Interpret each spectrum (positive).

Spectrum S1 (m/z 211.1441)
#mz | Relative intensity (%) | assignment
55.0570 | 14 | 
68.0522 | 8 | 
69.0701 | 37 | C5H9+
70.0660 | 100 | C4H8N+
71.0683 | 11 | 
72.0807 | 10 | C4H10N+
86.0972 | 8 | C5H12N+
93.0583 | 10 | 
127.0856 | 7 | C6H11N2O+ loss of C5H8O
138.1253 | 7 | 
Annotation: Likely formula C11H18N2O2 ([M+H]+, ion C11H19N2O2+). Class: Carboxylic acids and derivatives. (p = 0.81). RT 1.2 min.

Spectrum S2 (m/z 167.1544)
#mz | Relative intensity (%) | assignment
53.0382 | 42 | C4H5+
55.0539 | 44 | C4H7+
56.0495 | 100 | C3H6N+
59.0728 | 24 | 
67.0514 | 24 | 
70.0629 | 13 | 
73.0254 | 13 | 
80.0520 | 15 | 
97.0736 | 70 | 
143.0718 | 15 | 
Annotation: Best ion formula, uncertain: C10H19N2+. (p = 0.79). RT 1.2 min.

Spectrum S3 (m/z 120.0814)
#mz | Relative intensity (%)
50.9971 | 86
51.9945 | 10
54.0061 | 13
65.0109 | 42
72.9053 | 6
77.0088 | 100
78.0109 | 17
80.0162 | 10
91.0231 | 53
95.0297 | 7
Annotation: Ion formula C8H10N+; adduct and structure open. A better scan would help confirm this. Some main peaks are unassigned, so the spectrum may be mixed. RT 1.0 min.

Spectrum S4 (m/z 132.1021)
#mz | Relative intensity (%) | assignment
51.0243 | 21 | C4H3+ loss of C2H11NO2
53.0376 | 9 | C4H5+ loss of C2H9NO2
58.0649 | 100 | C3H8N+ loss of C3H6O2
59.0713 | 10 | 
63.9979 | 8 | 
65.0369 | 9 | 
77.0385 | 73 | 
79.0545 | 29 | C6H7+ loss of 2 H2O + NH3
90.0467 | 12 | 
107.0551 | 8 | 
Annotation: Ion formula C6H14NO2+; adduct and structure open. A better scan would help confirm this. (p = 0.98). RT 1.1 min.

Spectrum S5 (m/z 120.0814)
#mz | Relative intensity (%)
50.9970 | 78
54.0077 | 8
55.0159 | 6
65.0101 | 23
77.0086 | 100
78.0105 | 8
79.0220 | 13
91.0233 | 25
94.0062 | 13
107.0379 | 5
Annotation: Ion formula C8H10N+; adduct and structure open. A better scan would help confirm this. Some main peaks are unassigned, so the spectrum may be mixed. RT 1.0 min.

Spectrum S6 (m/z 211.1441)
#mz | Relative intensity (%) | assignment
54.0335 | 42 | C3H4N+
55.0527 | 24 | C4H7+
68.0485 | 50 | C4H6N+
70.0654 | 100 | C4H8N+
71.0660 | 15 | 
80.0482 | 22 | C5H6N+
95.0594 | 27 | C5H7N2+
97.0738 | 27 | 
119.0834 | 17 | 
182.0965 | 23 | 
Annotation: Likely formula C11H18N2O2 ([M+H]+, ion C11H19N2O2+). (p = 0.83). RT 1.1 min.

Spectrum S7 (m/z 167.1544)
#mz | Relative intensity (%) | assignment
54.9866 | 16 | 
56.0497 | 100 | C3H6N+
57.0518 | 17 | 
80.0480 | 15 | C5H6N+ loss of C5H13N
95.0603 | 11 | C5H7N2+ loss of C5H12
97.0747 | 56 | C5H9N2+ loss of C5H10
98.0769 | 24 | 
113.0334 | 12 | 
115.0534 | 21 | 
152.0690 | 14 | 
Annotation: Best ion formula, uncertain: C10H19N2+. (p = 0.79). RT 1.2 min.

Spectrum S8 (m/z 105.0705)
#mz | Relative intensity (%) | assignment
50.0160 | 17 | 
51.0238 | 100 | C4H3+ loss of C4H6
52.0277 | 11 | 
53.0414 | 4 | 
63.0230 | 6 | C5H3+ loss of C3H6
66.0338 | 6 | 
75.0263 | 4 | 
77.0415 | 17 | 
81.0355 | 3 | 
87.9283 | 4 | 
Annotation: Best ion formula, uncertain: C8H9+. Possibly formed in the source. (p = 0.75). RT 1.3 min.

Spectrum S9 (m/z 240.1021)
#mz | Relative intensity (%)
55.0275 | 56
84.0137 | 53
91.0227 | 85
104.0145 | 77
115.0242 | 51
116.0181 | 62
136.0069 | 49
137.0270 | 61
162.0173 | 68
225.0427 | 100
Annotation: Best ion formula, uncertain: C15H14NO2+. A better scan would help confirm this. Some main peaks are unassigned, so the spectrum may be mixed. RT 0.9 min.

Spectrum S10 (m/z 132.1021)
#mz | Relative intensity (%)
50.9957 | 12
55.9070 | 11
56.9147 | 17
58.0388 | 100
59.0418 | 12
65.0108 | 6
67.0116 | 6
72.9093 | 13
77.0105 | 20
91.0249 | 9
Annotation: Best ion formula, uncertain: C6H14NO2+. A better scan would help confirm this. Some main peaks are unassigned, so the spectrum may be mixed. RT 1.0 min.

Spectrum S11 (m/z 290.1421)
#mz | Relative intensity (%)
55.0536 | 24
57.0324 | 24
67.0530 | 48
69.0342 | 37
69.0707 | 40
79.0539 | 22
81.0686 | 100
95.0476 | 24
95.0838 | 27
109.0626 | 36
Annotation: By mass alone: 69.0707 C5H9+, 57.0324 C3H5O+, 55.0536 C4H7+. RT 1.3 min.

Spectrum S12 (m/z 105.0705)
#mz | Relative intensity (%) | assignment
50.0135 | 12 | 
51.0218 | 100 | C4H3+ loss of C4H6
52.0269 | 7 | 
53.0369 | 4 | 
77.0022 | 5 | 
77.0374 | 23 | C6H5+ loss of C2H4
Annotation: Ion formula C8H9+; adduct and structure open. A better scan would help confirm this. (p = 0.98). RT 0.9 min.

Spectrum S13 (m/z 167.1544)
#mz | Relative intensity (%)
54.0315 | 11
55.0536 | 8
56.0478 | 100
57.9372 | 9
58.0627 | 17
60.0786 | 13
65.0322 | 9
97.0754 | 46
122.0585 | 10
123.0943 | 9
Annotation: Ion formula C10H19N2+; adduct and structure open. Some main peaks are unassigned, so the spectrum may be mixed. RT 1.2 min.

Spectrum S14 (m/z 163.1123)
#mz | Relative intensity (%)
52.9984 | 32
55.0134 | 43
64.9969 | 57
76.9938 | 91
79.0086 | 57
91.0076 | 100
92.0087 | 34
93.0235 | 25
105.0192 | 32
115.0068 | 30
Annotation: Ion formula C11H15O+; adduct and structure open. A better scan would help confirm this. Some main peaks are unassigned, so the spectrum may be mixed. RT 1.3 min.

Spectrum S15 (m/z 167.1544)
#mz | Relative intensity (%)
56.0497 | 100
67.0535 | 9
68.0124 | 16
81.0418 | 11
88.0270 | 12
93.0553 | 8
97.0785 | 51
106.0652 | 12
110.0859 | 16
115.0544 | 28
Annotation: Ion formula C10H19N2+; adduct and structure open. A better scan would help confirm this. Some main peaks are unassigned, so the spectrum may be mixed. RT 1.2 min.

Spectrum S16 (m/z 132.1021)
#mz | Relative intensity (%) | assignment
51.0235 | 18 | C4H3+ loss of C2H11NO2
58.0659 | 100 | C3H8N+ loss of C3H6O2
65.0402 | 8 | 
67.0418 | 10 | 
69.0741 | 6 | 
77.0390 | 26 | 
79.0537 | 20 | C6H7+ loss of 2 H2O + NH3
89.0378 | 20 | 
91.0567 | 19 | 
105.0689 | 8 | 
Annotation: Ion formula C6H14NO2+; adduct and structure open. A better scan would help confirm this. (p = 0.98). RT 1.2 min.

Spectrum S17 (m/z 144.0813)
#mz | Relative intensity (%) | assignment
51.0229 | 32 | C4H3+ loss of C6H7N
65.0388 | 61 | C5H5+ loss of C5H5N
75.0242 | 18 | 
77.0400 | 100 | C6H5+ loss of C4H5N
87.9830 | 20 | 
89.0387 | 19 | C7H5+ loss of C3H5N
90.0470 | 27 | 
91.0543 | 31 | C7H7+ loss of C3H3N
115.0529 | 49 | C9H7+ loss of CH3N
116.0597 | 37 | 
Annotation: Best ion formula, uncertain: C10H10N+. (p = 0.86). RT 1.0 min.

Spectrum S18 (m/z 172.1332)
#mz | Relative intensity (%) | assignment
53.0389 | 35 | C4H5+
55.0543 | 32 | C4H7+
56.0499 | 100 | C3H6N+
58.0653 | 43 | C3H8N+
68.0505 | 40 | C4H6N+
77.0387 | 34 | C6H5+ loss of C3H13NO2
79.0552 | 34 | C6H7+ loss of C3H11NO2
95.0602 | 26 | 
95.0730 | 20 | 
127.0496 | 23 | 
Annotation: Likely formula C9H17NO2 ([M+H]+, ion C9H18NO2+). (p = 0.83). RT 1.1 min.

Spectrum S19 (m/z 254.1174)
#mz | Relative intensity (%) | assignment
55.0541 | 52 | C4H7+
115.0539 | 59 | C9H7+
141.0660 | 46 | 
165.0703 | 54 | C13H9+ loss of C3H7NO2
166.0763 | 36 | 
167.0756 | 51 | 
193.0869 | 100 | 
206.0956 | 47 | C15H12N+ loss of CH4O2
207.0989 | 51 | 
208.1126 | 59 | C15H14N+ loss of CH2O2
Annotation: Likely formula C16H15NO2 ([M+H]+, ion C16H16NO2+). (p = 0.89). RT 0.9 min.

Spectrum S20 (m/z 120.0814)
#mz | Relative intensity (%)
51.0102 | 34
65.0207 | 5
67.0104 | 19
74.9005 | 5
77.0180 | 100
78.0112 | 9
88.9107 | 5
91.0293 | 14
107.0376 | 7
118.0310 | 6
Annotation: Ion formula C8H10N+; adduct and structure open. A better scan would help confirm this. Some main peaks are unassigned, so the spectrum may be mixed. RT 1.0 min.

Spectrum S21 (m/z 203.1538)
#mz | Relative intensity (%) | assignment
77.0378 | 31 | C6H5+
78.0328 | 44 | C5H4N+
79.0528 | 49 | C6H7+
80.0473 | 50 | 
91.0523 | 51 | 
93.0553 | 43 | 
103.0515 | 27 | 
106.0656 | 49 | C7H8N+ loss of C6H11N
107.0595 | 100 | C6H7N2+ loss of C7H12
117.0538 | 33 | 
Annotation: Best ion formula, uncertain: C13H19N2+. (p = 0.60). RT 1.2 min.

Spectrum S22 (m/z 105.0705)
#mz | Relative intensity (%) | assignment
50.0142 | 14 | 
51.0217 | 100 | C4H3+ loss of C4H6
52.0246 | 23 | 
53.0364 | 5 | 
74.0141 | 4 | 
74.9200 | 4 | 
77.0365 | 42 | 
78.0433 | 4 | 
Annotation: Best ion formula, uncertain: C8H9+. Possibly formed in the source. (p = 0.68). RT 1.4 min.

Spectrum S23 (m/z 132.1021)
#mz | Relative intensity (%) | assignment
51.0220 | 11 | C4H3+ loss of C2H11NO2
55.9318 | 11 | 
56.9401 | 10 | 
58.0645 | 100 | C3H8N+ loss of C3H6O2
59.0669 | 20 | 
77.0364 | 19 | 
81.0437 | 7 | 
89.0387 | 7 | 
93.0538 | 9 | 
104.0473 | 9 | 
Annotation: Likely formula C6H13NO2 ([M+H]+, ion C6H14NO2+). (p = 0.80). RT 1.0 min.

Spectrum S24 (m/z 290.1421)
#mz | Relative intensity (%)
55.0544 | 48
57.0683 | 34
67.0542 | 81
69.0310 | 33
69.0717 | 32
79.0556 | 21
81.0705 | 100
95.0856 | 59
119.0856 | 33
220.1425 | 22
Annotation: By mass alone: 119.0856 C9H11+, 95.0856 C7H11+, 81.0705 C6H9+, 79.0556 C6H7+, 67.0542 C5H7+, 57.0683 C4H9+, 55.0544 C4H7+. RT 1.3 min.

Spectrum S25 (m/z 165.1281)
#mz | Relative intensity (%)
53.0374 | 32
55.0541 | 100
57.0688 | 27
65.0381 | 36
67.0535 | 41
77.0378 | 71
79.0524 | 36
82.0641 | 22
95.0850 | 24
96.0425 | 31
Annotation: By mass alone: 57.0688 C4H9+, 55.0541 C4H7+. RT 1.3 min.

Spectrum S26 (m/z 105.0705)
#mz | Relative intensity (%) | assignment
50.0158 | 11 | 
51.0234 | 100 | C4H3+ loss of C4H6
65.0393 | 7 | C5H5+ loss of C3H4
66.0455 | 4 | 
67.0448 | 3 | 
77.0397 | 22 | C6H5+ loss of C2H4
79.0542 | 7 | C6H7+ loss of C2H2
Annotation: Ion formula C8H9+; adduct and structure open. A better scan would help confirm this. (p = 0.98). RT 0.9 min.

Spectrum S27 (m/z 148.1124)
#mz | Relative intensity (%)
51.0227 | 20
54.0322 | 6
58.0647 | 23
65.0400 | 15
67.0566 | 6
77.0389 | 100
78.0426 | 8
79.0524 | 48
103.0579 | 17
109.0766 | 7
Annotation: By mass alone: 77.0389 C6H5+. RT 1.3 min.

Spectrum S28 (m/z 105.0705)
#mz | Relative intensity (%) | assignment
50.0146 | 21 | 
51.0235 | 100 | C4H3+ loss of C4H6
52.0261 | 13 | 
74.9203 | 8 | 
77.0366 | 12 | 
78.0405 | 12 | 
78.0468 | 11 | 
79.0558 | 5 | 
Annotation: Best ion formula, uncertain: C8H9+. Possibly formed in the source. (p = 0.85). RT 1.0 min.

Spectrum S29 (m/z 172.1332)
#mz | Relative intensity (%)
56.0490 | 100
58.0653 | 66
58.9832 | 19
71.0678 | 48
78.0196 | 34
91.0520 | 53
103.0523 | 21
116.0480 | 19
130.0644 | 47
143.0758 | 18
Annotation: Likely formula C9H17NO2 ([M+H]+, ion C9H18NO2+). Some main peaks are unassigned, so the spectrum may be mixed. RT 1.2 min.

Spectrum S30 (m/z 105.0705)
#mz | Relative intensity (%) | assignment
50.0156 | 15 | 
51.0228 | 100 | C4H3+ loss of C4H6
52.0255 | 5 | 
53.0366 | 4 | 
77.0380 | 41 | C6H5+ loss of C2H4
79.0560 | 4 | 
93.0546 | 7 | 
Annotation: Ion formula C8H9+; adduct and structure open. A better scan would help confirm this. (p = 0.98). RT 1.1 min.

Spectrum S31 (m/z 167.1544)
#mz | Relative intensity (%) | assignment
55.0530 | 9 | C4H7+
56.0503 | 100 | C3H6N+
58.0651 | 10 | C3H8N+
63.0245 | 9 | 
92.0540 | 13 | 
96.0681 | 10 | 
97.0753 | 57 | C5H9N2+ loss of C5H10
110.0763 | 7 | 
137.0672 | 18 | 
142.0667 | 13 | 
Annotation: Best ion formula, uncertain: C10H19N2+. (p = 0.87). RT 1.2 min.

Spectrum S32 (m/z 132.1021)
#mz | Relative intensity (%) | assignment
51.0247 | 14 | 
56.9412 | 5 | 
58.0655 | 100 | C3H8N+ loss of C3H6O2
59.0721 | 8 | 
61.0107 | 6 | 
65.0390 | 11 | C5H5+ loss of CH9NO2
74.9172 | 5 | 
77.0381 | 16 | 
78.0317 | 5 | 
89.0373 | 5 | 
Annotation: Ion formula C6H14NO2+; adduct and structure open. A better scan would help confirm this. (p = 0.96). RT 1.4 min.

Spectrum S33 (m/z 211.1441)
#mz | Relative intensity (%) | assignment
54.0332 | 20 | C3H4N+
68.0488 | 46 | C4H6N+
70.0649 | 100 | C4H8N+
72.0796 | 15 | C4H10N+
77.0356 | 11 | 
80.0488 | 23 | C5H6N+
95.0594 | 40 | C5H7N2+
107.0592 | 17 | C6H7N2+
141.0692 | 12 | 
198.1060 | 15 | 
Annotation: Likely formula C11H18N2O2 ([M+H]+, ion C11H19N2O2+). (p = 0.86). RT 1.0 min.
Candidates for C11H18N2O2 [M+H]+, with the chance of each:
  10% Cyclo(proline-leucine), CC(C)CC1NC(=O)C2CCCN2C1=O
  90% something else

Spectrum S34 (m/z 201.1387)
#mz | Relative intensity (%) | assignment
77.0390 | 27 | C6H5+
79.0539 | 10 | C6H7+
103.0545 | 12 | C8H7+ loss of C5H10N2
117.0575 | 8 | 
131.0586 | 8 | 
145.0760 | 6 | C9H9N2+ loss of C4H8
146.0821 | 7 | 
156.0646 | 6 | 
157.0767 | 100 | C10H9N2+ loss of C3H8
185.1092 | 7 | 
Annotation: Likely formula C13H16N2 ([M+H]+, ion C13H17N2+). (p = 0.84). RT 1.3 min.

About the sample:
Species named by the depositors: Marine sponges, algae and tunicates
Study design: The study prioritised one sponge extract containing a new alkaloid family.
Material: marine sponge n-BuOH extract
Method: UPLC-QTOF MS/MS, Agilent 6545
Extract: n-BuOH partition of EtOH extract
Title: Marine Specimens Lab
Repository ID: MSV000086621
